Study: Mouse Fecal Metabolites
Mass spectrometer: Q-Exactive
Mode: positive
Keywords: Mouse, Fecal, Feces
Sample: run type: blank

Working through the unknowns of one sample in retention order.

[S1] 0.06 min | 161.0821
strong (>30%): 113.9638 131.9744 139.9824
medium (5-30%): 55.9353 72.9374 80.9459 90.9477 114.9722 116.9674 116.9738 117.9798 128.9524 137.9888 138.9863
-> Likely inorganic or metal-containing ion.

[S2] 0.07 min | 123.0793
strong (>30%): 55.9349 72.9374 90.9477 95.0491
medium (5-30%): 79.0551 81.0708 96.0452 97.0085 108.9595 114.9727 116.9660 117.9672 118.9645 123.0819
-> Best ion formula, uncertain: C8H11O+. A better scan would help confirm this. Some main peaks are unassigned, so the spectrum may be mixed.

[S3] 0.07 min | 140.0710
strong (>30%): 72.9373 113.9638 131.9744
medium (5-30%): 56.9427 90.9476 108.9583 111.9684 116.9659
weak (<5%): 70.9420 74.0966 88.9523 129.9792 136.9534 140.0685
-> Likely inorganic or metal-containing ion.
